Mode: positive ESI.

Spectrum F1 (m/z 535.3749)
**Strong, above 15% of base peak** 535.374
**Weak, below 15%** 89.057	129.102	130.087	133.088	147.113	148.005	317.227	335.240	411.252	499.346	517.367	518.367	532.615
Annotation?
Best ion formula, uncertain: C30H51N2O6+. Elutes at 3.8 min.

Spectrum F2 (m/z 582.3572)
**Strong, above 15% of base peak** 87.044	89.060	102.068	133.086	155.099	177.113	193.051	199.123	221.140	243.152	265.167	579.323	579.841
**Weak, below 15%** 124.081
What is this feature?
By mass alone: 133.086 C6H13O3+, 89.060 C4H9O2+, 87.044 C4H7O2+. Often a marker: 133.086 (polyethylene glycol unit), 89.060 (polyethylene glycol unit); isomers are possible. No formula scored well. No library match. Elutes at 3.8 min.

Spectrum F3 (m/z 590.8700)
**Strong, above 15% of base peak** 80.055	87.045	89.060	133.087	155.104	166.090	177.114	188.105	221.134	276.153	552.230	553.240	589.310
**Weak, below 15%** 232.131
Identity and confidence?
By mass alone: 133.087 C6H13O3+, 89.060 C4H9O2+. Often a marker: 133.087 (polyethylene glycol unit), 89.060 (polyethylene glycol unit); isomers are possible. No formula scored well. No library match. Elutes at 3.8 min.

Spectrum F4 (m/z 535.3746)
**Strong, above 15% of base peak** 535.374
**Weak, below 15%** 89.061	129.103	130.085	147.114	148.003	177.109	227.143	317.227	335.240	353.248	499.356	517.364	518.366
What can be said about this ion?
Ion C30H51N2O6+, likely [M+H]+ of C30H50N2O6; structure open. Elutes at 3.8 min.

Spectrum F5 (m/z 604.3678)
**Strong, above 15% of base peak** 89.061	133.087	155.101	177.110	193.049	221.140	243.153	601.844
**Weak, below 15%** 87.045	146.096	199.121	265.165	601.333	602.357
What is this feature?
Best ion formula, uncertain: C30H54NO11+. A better scan would help confirm this. Elutes at 3.8 min.
Assigned peaks: 265.165 = C12H25O6+; 221.140 = C10H21O5+; 146.096 = C10H12N+; 133.087 = C6H13O3+; 89.061 = C4H9O2+; 87.045 = C4H7O2+

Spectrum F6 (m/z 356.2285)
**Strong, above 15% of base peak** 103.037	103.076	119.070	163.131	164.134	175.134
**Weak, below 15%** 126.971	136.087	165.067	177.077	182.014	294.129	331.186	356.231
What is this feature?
By mass alone: 119.070 C5H11O3+, 103.076 C5H11O2+. No formula scored well. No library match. Elutes at 3.8 min.

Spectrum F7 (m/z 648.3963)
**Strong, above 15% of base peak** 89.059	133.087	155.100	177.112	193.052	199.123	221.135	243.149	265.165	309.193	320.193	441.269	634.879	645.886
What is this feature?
Best ion formula, uncertain: C32H58NO12+. A better scan would help confirm this. Elutes at 3.8 min.

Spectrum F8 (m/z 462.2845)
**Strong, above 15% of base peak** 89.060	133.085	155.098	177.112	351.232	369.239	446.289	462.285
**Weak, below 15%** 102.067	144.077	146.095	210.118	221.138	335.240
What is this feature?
Best ion formula, uncertain: C26H40NO6+. Elutes at 3.9 min.

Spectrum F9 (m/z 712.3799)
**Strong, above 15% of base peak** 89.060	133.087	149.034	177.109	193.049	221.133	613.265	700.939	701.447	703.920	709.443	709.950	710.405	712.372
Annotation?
By mass alone: 89.060 C4H9O2+. Often a marker: 89.060 (polyethylene glycol unit); isomers are possible. No formula scored well. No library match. Elutes at 3.9 min.

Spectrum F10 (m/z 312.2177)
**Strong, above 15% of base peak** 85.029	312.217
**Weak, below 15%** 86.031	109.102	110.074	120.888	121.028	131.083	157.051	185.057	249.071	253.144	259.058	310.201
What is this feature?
The ion is C17H30NO4+. A better scan would help confirm this. Elutes at 3.9 min.
Assigned peaks: 312.217 = C17H30NO4+ (precursor); 253.144 = C14H21O4+ (loss of C3H9N); 121.028 = C7H5O2+; 109.102 = C8H13+; 85.029 = C4H5O2+

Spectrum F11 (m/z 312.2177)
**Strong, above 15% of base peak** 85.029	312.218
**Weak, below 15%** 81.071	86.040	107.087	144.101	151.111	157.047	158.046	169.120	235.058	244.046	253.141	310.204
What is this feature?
The ion is C17H30NO4+. A better scan would help confirm this. Elutes at 3.9 min.
Assigned peaks: 312.218 = C17H30NO4+ (precursor); 151.111 = C10H15O+; 85.029 = C4H5O2+

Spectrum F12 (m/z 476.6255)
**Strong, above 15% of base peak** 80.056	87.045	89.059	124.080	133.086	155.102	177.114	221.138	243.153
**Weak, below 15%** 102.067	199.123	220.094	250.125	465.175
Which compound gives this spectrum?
By mass alone: 133.086 C6H13O3+, 102.067 C3H8N3O+. Often a marker: 133.086 (polyethylene glycol unit); isomers are possible. No formula scored well. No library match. Elutes at 3.9 min.

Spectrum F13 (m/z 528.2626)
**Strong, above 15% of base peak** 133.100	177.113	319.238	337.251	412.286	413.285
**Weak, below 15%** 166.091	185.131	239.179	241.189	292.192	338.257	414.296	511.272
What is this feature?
Best ion formula, uncertain: C26H42NO8S+. A better scan would help confirm this. Elutes at 3.9 min.

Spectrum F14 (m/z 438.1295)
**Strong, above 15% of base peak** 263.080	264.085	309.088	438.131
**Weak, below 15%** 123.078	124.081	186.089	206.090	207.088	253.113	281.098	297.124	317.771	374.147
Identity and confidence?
Best ion formula, uncertain: C22H20N3O7+. Elutes at 3.9 min.
Assigned peaks: 438.131 = C22H20N3O7+ (precursor); 309.088 = C17H13N2O4+; 297.124 = C17H17N2O3+; 281.098 = C21H13O+; 263.080 = C13H13NO5+•

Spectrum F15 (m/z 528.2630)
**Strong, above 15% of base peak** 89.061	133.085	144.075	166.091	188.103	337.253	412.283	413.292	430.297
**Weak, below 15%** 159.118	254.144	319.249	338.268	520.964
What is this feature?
Best ion formula, uncertain: C26H42NO8S+. Class: Steroids and steroid derivatives. Elutes at 3.9 min.
Assigned peaks: 430.297 = C26H40NO4+ (loss of H2O4S); 413.292 = C23H41O6+; 412.283 = C23H40O6+•; 338.268 = C20H36NO3+; 337.253 = C24H33O+; 319.249 = C17H35O5+; 133.085 = C6H13O3+; 89.061 = C4H9O2+

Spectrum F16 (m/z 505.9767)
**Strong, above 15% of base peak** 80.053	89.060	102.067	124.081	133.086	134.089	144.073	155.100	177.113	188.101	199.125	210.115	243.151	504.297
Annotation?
By mass alone: 133.086 C6H13O3+, 89.060 C4H9O2+. Often a marker: 133.086 (polyethylene glycol unit), 89.060 (polyethylene glycol unit); isomers are possible. No formula scored well. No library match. Elutes at 3.9 min.

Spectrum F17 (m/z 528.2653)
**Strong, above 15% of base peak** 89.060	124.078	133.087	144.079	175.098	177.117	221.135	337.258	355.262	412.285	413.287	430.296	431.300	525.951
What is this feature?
Ion C26H42NO8S+, likely [M+H]+ of C26H41NO8S; structure open. Elutes at 4.0 min.

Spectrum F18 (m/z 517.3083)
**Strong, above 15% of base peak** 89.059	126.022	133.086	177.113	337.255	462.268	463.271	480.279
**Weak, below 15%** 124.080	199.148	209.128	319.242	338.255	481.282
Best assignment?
By mass alone: 133.086 C6H13O3+. Often a marker: 133.086 (polyethylene glycol unit); isomers are possible. No formula scored well. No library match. Elutes at 4.0 min.

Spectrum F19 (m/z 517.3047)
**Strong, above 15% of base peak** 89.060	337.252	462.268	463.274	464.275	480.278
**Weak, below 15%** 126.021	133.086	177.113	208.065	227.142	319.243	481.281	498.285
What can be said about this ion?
By mass alone: 133.086 C6H13O3+, 89.060 C4H9O2+. Often a marker: 89.060 (polyethylene glycol unit); isomers are possible. No formula scored well. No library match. Elutes at 4.0 min.

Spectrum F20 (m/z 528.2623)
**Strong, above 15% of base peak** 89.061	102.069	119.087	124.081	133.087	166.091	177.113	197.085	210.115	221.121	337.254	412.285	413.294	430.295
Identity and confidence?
Best ion formula, uncertain: C26H42NO8S+. Elutes at 4.0 min.

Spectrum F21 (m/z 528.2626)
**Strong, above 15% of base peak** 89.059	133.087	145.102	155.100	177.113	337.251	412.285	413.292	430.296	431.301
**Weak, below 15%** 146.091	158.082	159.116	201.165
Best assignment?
Best ion formula, uncertain: C26H42NO8S+. Elutes at 4.0 min.

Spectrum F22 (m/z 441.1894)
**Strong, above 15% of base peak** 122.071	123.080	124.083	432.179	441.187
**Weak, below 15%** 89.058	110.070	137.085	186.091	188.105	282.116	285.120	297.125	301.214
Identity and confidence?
By mass alone: 123.080 C8H11O+. No formula scored well. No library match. Elutes at 4.0 min.

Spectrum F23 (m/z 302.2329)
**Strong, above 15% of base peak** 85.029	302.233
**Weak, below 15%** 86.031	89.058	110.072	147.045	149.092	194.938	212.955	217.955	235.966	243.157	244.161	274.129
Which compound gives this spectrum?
The ion is C16H32NO4+. A better scan would help confirm this. Elutes at 4.1 min.

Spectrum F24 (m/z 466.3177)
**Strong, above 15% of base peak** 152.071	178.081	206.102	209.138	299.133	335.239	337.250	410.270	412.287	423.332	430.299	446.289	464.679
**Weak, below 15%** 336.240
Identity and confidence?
Best ion formula, uncertain: C26H44NO6+. A better scan would help confirm this. Elutes at 4.1 min.

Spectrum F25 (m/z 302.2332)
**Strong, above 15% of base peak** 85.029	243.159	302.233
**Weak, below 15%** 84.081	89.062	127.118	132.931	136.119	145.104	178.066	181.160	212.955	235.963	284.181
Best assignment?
The ion is C16H32NO4+. A better scan would help confirm this. Elutes at 4.1 min.
Assigned peaks: 302.233 = C16H32NO4+ (precursor); 243.159 = C13H23O4+ (loss of C3H9N); 85.029 = C4H5O2+; 84.081 = C5H10N+

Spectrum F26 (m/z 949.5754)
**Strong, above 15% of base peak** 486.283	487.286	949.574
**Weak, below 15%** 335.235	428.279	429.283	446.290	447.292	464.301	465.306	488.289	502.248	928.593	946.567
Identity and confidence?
Best ion formula, uncertain: C52H82N2NaO12+. Another ion of the same compound would help confirm this. Elutes at 4.1 min.
Assigned peaks: 949.574 = C52H82N2NaO12+ (precursor); 486.283 = C26H41NNaO6+; 446.290 = C26H40NO5+; 335.235 = C22H32NaO+

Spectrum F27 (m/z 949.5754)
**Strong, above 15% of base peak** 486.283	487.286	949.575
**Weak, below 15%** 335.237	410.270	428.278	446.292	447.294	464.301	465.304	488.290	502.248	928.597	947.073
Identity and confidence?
[2M+Na]+ of C26H41NO6; best candidate, uncertain: 7-oxo-glycodeoxycholate, CC(CCC(=O)NCC(=O)O)C1CCC2C3C(=O)CC4CC(O)CCC4(C)C3CC(O)C12C. Class: Steroids and steroid derivatives. Another ion of the same compound would help confirm this. Elutes at 4.1 min.
Assigned peaks: 949.575 = C52H82N2NaO12+ (precursor); 486.283 = C26H41NNaO6+; 447.294 = C21H44NaO8+; 428.278 = C24H39NNaO4+; 335.237 = C24H31O+

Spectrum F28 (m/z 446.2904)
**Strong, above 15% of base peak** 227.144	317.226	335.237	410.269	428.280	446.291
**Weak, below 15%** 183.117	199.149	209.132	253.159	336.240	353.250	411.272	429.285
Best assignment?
[M+H-H2O]+ of C26H41NO6; best candidate, uncertain: 7-oxo-glycodeoxycholate, CC(CCC(=O)NCC(=O)O)C1CCC2C3C(=O)CC4CC(O)CCC4(C)C3CC(O)C12C. Class: Steroids and steroid derivatives. Elutes at 4.1 min.
Structure candidates for C26H41NO6 [M+H-H2O]+, most likely first: 7-oxo-glycodeoxycholate, CC(CCC(=O)NCC(=O)O)C1CCC2C3C(=O)CC4CC(O)CCC4(C)C3CC(O)C12C 52%; none of these 48%
Assigned peaks: 446.291 = C26H40NO5+ (precursor); 428.280 = C26H38NO4+ (loss of H2O); 410.269 = C26H36NO3+ (loss of 2 H2O); 335.237 = C24H31O+; 317.226 = C24H29+; 253.159 = C18H21O+; 227.144 = C16H19O+; 209.132 = C16H17+; 199.149 = C15H19+; 183.117 = C14H15+

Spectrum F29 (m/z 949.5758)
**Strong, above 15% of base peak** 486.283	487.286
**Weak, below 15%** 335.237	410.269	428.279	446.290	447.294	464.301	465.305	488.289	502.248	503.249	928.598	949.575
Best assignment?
[2M+Na]+ of C26H41NO6; best candidate, uncertain: 7-oxo-glycodeoxycholate, CC(CCC(=O)NCC(=O)O)C1CCC2C3C(=O)CC4CC(O)CCC4(C)C3CC(O)C12C. Class: Steroids and steroid derivatives. Another ion of the same compound would help confirm this. Elutes at 4.1 min.
Assigned peaks: 949.575 = C52H82N2NaO12+ (precursor); 486.283 = C26H41NNaO6+; 464.301 = C26H42NO6+; 447.294 = C21H44NaO8+; 428.279 = C24H39NNaO4+; 335.237 = C24H31O+

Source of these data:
Species: Homo sapiens
Mass spectrometer: maXis impact HD
Preparation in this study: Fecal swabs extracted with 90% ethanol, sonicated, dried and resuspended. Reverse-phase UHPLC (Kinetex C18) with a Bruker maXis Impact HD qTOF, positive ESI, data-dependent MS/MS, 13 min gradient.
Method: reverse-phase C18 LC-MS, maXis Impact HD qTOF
Material: stool (fecal swab)
Extract: 90% ethanol-water
Data set: American Gut Phase 1 - Metabolomics
MassIVE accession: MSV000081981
